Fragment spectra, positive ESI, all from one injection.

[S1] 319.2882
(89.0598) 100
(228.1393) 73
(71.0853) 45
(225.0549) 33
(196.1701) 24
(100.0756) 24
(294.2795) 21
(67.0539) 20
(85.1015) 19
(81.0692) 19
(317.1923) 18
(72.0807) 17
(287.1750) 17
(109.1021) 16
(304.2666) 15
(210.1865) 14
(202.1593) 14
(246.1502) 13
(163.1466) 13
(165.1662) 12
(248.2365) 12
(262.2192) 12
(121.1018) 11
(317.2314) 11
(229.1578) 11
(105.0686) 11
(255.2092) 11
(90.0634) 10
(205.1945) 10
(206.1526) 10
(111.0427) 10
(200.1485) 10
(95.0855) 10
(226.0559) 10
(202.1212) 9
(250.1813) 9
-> Fragments with one fitting formula: 100.0756 C5H10NO+, 95.0855 C7H11+, 89.0598 C4H9O2+, 85.1015 C6H13+, 72.0807 C4H10N+, 71.0853 C5H11+, 67.0539 C5H7+. No formula scored well. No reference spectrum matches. Retention 44.8 min.

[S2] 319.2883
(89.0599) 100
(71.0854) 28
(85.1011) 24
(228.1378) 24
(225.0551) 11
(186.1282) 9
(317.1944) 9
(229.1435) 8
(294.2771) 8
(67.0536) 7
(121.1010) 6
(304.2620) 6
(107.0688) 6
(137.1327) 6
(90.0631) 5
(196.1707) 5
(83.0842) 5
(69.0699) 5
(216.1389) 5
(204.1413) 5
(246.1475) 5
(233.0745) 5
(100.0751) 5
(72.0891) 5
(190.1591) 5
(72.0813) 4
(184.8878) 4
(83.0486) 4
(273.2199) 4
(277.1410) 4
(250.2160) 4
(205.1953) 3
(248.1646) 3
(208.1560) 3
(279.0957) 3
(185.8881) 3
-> Ion formula probably C18H39O4+. Retention 44.8 min.
Peaks:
  67.0536 C5H7+
  69.0699 C5H9+
  71.0854 C5H11+
  83.0486 C5H7O+
  85.1011 C6H13+
  121.1010 C9H13+
  137.1327 C10H17+

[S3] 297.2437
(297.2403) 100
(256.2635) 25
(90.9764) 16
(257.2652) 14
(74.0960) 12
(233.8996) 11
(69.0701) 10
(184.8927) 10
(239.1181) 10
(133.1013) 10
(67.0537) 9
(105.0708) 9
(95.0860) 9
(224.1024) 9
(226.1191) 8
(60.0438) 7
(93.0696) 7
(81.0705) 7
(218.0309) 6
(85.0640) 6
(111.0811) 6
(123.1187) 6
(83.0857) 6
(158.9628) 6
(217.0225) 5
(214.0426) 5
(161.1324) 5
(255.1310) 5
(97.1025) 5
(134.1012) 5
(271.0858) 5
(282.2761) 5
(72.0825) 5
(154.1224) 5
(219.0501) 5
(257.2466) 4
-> Fragments with one fitting formula: 111.0811 C7H11O+, 95.0860 C7H11+, 93.0696 C7H9+, 83.0857 C6H11+, 81.0705 C6H9+, 74.0960 C4H12N+, 69.0701 C5H9+, 67.0537 C5H7+. No formula scored well. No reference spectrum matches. Retention 44.9 min.

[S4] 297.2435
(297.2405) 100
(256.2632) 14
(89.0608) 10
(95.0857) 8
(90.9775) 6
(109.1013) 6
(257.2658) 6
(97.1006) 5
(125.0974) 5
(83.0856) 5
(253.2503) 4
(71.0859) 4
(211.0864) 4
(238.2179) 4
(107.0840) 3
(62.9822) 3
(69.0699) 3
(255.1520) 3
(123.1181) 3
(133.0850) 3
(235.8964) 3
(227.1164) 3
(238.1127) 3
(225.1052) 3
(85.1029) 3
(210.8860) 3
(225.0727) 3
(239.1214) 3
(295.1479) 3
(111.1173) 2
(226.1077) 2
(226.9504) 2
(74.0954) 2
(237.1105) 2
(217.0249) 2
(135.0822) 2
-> Losses from the precursor: CO2 to 253.2503. Fragments with one fitting formula: 111.1173 C8H15+, 109.1013 C8H13+, 95.0857 C7H11+, 83.0856 C6H11+, 71.0859 C5H11+, 69.0699 C5H9+. No formula scored well. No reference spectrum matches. Retention 44.9 min.

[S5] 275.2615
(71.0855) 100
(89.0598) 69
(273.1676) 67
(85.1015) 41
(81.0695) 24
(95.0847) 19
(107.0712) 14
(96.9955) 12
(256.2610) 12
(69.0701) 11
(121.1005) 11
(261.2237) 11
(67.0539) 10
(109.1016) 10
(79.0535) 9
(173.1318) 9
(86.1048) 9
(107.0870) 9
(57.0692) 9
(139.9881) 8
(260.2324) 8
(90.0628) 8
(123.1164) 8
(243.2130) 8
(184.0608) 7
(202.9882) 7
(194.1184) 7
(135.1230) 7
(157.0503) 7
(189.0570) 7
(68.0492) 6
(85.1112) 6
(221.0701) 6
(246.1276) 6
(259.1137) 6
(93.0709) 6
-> Fragments with one fitting formula: 71.0855 C5H11+, 69.0701 C5H9+, 68.0492 C4H6N+, 67.0539 C5H7+. No formula scored well. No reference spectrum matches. Retention 45.0 min.

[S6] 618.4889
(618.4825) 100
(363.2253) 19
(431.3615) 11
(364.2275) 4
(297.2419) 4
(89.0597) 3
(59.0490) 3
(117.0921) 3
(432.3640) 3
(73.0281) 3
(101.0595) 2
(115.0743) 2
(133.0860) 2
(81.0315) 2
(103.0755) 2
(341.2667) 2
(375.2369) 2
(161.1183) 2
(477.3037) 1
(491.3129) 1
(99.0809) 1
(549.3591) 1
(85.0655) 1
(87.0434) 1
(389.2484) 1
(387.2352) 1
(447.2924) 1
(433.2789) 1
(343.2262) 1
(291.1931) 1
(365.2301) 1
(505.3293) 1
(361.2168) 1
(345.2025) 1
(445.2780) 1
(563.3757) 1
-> Fragments with one fitting formula: 133.0860 C6H13O3+, 103.0755 C5H11O2+, 101.0595 C5H9O2+, 99.0809 C6H11O+, 89.0597 C4H9O2+, 85.0655 C5H9O+, 73.0281 C3H5O2+, 59.0490 C3H7O+. No formula scored well. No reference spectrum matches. Retention 45.0 min.

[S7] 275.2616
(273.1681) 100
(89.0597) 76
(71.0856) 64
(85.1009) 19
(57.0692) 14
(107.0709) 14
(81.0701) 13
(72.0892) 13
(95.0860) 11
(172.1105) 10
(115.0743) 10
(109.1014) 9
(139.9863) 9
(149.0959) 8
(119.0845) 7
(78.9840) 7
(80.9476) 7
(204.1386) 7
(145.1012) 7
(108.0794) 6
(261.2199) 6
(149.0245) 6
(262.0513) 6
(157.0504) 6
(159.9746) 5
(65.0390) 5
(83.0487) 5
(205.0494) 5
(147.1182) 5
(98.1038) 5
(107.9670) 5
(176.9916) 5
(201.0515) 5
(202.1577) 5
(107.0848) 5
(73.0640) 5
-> Ion formula probably C16H35O3+. Retention 45.0 min.
Peaks:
  57.0692 C4H9+
  65.0390 C5H5+
  71.0856 C5H11+
  73.0640 C4H9O+
  81.0701 C6H9+
  83.0487 C5H7O+
  85.1009 C6H13+
  95.0860 C7H11+
  107.0709 C4H11O3+
  107.0848 C8H11+
  109.1014 C8H13+
Ranked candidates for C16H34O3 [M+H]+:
  2-(2-dodecoxyethoxy)ethanol, CCCCCCCCCCCCOCCOCCO: 38%
  something else: 62%

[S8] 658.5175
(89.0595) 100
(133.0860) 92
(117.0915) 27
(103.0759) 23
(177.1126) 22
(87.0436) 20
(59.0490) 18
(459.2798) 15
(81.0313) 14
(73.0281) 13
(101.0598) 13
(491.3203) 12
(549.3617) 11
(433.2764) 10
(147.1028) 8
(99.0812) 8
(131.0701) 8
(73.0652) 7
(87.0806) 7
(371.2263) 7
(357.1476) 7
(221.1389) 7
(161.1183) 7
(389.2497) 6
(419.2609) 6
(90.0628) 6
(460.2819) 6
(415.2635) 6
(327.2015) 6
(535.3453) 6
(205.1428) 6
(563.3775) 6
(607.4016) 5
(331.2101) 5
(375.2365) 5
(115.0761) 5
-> Likely formula C33H68O11 ([M+NH4]+, ion C33H72NO11+). Retention 45.0 min.
Peaks:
  59.0490 C3H7O+
  73.0281 C3H5O2+
  73.0652 C4H9O+
  87.0436 C4H7O2+
  87.0806 C5H11O+
  89.0595 C4H9O2+
  99.0812 C6H11O+
  101.0598 C5H9O2+
  103.0759 C5H11O2+
  115.0761 C6H11O2+
  117.0915 C6H13O2+
  131.0701 C6H11O3+
  133.0860 C6H13O3+
  161.1183 C8H17O3+
  177.1126 C8H17O4+
  205.1428 C10H21O4+
  221.1389 C10H21O5+
  327.2015 C14H31O8+
  459.2798 C20H43O11+
Ranked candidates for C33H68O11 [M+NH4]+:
  C13-Alcohol-10-ethoxylate, CCCCCCCCCCCCCOCCOCCOCCOCCOCCOCCOCCOCCOCCOCCO: 21%
  something else: 79%

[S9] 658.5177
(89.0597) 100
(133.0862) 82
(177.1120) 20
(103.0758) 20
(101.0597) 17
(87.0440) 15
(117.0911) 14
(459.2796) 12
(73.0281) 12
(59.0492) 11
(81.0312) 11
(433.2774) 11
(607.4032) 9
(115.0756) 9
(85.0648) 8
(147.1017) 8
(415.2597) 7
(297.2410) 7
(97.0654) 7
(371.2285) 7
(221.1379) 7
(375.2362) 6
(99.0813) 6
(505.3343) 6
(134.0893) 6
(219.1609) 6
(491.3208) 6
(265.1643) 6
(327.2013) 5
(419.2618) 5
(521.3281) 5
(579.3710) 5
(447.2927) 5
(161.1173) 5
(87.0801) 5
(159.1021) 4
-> Likely formula C33H68O11 ([M+NH4]+, ion C33H72NO11+). Retention 45.1 min.
Peaks:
  59.0492 C3H7O+
  73.0281 C3H5O2+
  85.0648 C5H9O+
  87.0440 C4H7O2+
  87.0801 C5H11O+
  89.0597 C4H9O2+
  97.0654 C6H9O+
  99.0813 C6H11O+
  101.0597 C5H9O2+
  103.0758 C5H11O2+
  115.0756 C6H11O2+
  117.0911 C6H13O2+
  133.0862 C6H13O3+
  147.1017 C7H15O3+
  159.1021 C8H15O3+
  161.1173 C8H17O3+
  177.1120 C8H17O4+
  221.1379 C10H21O5+
  265.1643 C12H25O6+
  327.2013 C14H31O8+
  371.2285 C16H35O9+
  459.2796 C20H43O11+
Ranked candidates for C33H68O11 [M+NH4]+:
  C13-Alcohol-10-ethoxylate, CCCCCCCCCCCCCOCCOCCOCCOCCOCCOCCOCCOCCOCCOCCO: 21%
  something else: 79%

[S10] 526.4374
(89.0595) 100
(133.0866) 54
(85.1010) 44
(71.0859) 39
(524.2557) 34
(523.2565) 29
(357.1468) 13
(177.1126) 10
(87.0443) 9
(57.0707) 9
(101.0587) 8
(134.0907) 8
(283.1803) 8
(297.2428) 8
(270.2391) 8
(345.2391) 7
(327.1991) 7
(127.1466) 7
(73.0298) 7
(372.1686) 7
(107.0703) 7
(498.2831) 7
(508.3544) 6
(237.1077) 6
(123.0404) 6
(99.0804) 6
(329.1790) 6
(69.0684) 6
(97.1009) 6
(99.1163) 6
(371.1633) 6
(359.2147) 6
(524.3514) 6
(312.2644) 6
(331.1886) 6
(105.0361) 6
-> Likely formula C27H56O8 ([M+NH4]+, ion C27H60NO8+). Retention 45.1 min.
Peaks:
  57.0707 C4H9+
  71.0859 C5H11+
  85.1010 C6H13+
  87.0443 C4H7O2+
  97.1009 C7H13+
  99.0804 C6H11O+
  99.1163 C7H15+
  107.0703 C4H11O3+
Ranked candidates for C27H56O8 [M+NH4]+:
  CCCCCCCCCCCCCOCCOCCOCCOCCOCCOCCOCCO: 36%
  CC(C)CCCCCCCCCCOCCOCCOCCOCCOCCOCCOCCO: 5%
  something else: 59%

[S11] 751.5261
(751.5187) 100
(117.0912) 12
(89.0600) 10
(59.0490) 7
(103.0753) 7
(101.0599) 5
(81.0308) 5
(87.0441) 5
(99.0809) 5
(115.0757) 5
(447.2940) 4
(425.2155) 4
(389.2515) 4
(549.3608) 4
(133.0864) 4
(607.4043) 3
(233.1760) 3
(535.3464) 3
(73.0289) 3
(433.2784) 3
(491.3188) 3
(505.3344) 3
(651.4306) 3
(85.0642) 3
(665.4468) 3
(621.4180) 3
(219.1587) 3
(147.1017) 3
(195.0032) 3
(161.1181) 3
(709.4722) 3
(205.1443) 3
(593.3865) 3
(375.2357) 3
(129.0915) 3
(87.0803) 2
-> Losses from the precursor: C3H6 to 709.4722. Fragments with one fitting formula: 147.1017 C7H15O3+, 133.0864 C6H13O3+, 129.0915 C7H13O2+, 117.0912 C6H13O2+, 115.0757 C6H11O2+, 103.0753 C5H11O2+, 101.0599 C5H9O2+, 99.0809 C6H11O+, 89.0600 C4H9O2+, 87.0803 C5H11O+, 87.0441 C4H7O2+, 73.0289 C3H5O2+, 59.0490 C3H7O+. No formula scored well. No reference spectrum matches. Retention 45.1 min.

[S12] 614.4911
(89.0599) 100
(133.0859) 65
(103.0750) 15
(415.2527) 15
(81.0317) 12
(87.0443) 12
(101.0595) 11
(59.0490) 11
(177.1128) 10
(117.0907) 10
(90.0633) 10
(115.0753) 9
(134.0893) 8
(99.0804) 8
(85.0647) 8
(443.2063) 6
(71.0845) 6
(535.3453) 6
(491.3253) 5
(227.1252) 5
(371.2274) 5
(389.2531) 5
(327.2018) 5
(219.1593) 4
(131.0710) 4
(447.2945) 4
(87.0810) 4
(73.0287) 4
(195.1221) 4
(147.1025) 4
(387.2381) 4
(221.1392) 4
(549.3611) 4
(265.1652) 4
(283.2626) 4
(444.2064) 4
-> Ion formula probably C31H68NO10+. Class: Organooxygen compounds. Retention 45.2 min.
Peaks:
  59.0490 C3H7O+
  73.0287 C3H5O2+
  85.0647 C5H9O+
  87.0443 C4H7O2+
  87.0810 C5H11O+
  89.0599 C4H9O2+
  99.0804 C6H11O+
  101.0595 C5H9O2+
  103.0750 C5H11O2+
  115.0753 C6H11O2+
  117.0907 C6H13O2+
  131.0710 C6H11O3+
  133.0859 C6H13O3+
  147.1025 C7H15O3+
  177.1128 C8H17O4+
  195.1221 C8H19O5+
  219.1593 C11H23O4+
  221.1392 C10H21O5+
  327.2018 C14H31O8+
  371.2274 C16H35O9+
  415.2527 C18H39O10+
Ranked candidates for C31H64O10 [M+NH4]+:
  CCCCCCCCCCCCCOCCOCCOCCOCCOCCOCCOCCOCCOCCO: 14%
  something else: 86%

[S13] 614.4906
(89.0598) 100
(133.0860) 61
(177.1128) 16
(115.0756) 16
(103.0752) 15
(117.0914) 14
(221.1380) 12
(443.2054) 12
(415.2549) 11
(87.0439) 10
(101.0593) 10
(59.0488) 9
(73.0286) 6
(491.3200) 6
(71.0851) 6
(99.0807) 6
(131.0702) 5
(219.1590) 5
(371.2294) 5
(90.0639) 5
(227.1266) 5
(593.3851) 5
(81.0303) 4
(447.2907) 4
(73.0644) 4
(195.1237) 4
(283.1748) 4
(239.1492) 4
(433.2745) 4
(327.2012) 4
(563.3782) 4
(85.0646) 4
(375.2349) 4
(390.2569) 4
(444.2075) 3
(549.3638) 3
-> Likely formula C31H64O10 ([M+NH4]+, ion C31H68NO10+). Class: Organooxygen compounds. Retention 45.2 min.
Peaks:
  59.0488 C3H7O+
  71.0851 C5H11+
  73.0286 C3H5O2+
  73.0644 C4H9O+
  87.0439 C4H7O2+
  89.0598 C4H9O2+
  99.0807 C6H11O+
  101.0593 C5H9O2+
  103.0752 C5H11O2+
  115.0756 C6H11O2+
  117.0914 C6H13O2+
  131.0702 C6H11O3+
  133.0860 C6H13O3+
  177.1128 C8H17O4+
  195.1237 C8H19O5+
  219.1590 C11H23O4+
  221.1380 C10H21O5+
  239.1492 C10H23O6+
  283.1748 C12H27O7+
  371.2294 C16H35O9+
  415.2549 C18H39O10+
Ranked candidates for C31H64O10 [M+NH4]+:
  CCCCCCCCCCCCCOCCOCCOCCOCCOCCOCCOCCOCCOCCO: 21%
  something else: 79%

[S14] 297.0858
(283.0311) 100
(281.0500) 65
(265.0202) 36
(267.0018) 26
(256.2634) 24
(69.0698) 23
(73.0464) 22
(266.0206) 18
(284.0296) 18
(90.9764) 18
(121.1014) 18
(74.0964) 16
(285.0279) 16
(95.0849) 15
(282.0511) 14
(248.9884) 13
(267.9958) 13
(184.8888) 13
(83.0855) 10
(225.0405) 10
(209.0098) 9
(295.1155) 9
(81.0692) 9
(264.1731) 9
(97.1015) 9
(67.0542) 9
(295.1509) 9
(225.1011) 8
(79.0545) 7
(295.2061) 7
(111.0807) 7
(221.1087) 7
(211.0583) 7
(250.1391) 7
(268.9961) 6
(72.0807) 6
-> Fragments with one fitting formula: 111.0807 C7H11O+, 83.0855 C6H11+, 79.0545 C6H7+, 74.0964 C4H12N+, 72.0807 C4H10N+, 69.0698 C5H9+, 67.0542 C5H7+. No formula scored well. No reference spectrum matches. Retention 45.5 min.

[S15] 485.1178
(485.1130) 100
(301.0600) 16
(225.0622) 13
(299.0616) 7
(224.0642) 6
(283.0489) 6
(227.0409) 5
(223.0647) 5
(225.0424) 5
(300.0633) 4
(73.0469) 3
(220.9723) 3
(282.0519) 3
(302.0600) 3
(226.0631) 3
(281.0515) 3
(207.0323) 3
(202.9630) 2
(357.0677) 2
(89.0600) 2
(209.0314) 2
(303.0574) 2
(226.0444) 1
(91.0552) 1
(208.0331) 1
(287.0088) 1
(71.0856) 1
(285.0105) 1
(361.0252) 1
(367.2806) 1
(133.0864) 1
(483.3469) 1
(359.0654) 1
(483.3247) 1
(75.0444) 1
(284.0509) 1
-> Fragments with one fitting formula: 133.0864 C6H13O3+, 89.0600 C4H9O2+, 75.0444 C3H7O2+, 71.0856 C5H11+. No formula scored well. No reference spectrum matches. Retention 45.5 min.

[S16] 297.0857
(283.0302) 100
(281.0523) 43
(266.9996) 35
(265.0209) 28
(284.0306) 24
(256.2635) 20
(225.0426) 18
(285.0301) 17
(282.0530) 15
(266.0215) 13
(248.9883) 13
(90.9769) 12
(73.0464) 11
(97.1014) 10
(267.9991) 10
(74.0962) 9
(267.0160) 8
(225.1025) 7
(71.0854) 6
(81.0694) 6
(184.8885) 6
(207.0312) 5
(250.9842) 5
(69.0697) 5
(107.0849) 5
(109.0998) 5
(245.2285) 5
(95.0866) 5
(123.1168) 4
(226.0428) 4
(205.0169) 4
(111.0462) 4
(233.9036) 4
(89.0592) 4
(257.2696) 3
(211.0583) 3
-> Fragments with one fitting formula: 81.0694 C6H9+, 74.0962 C4H12N+, 71.0854 C5H11+. No formula scored well. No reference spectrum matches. Retention 45.5 min.

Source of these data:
Mass spectrometer: maXis
Preparation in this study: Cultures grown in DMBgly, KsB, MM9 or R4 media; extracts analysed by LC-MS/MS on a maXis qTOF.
This injection: run type: medium control; medium: MM9
Study: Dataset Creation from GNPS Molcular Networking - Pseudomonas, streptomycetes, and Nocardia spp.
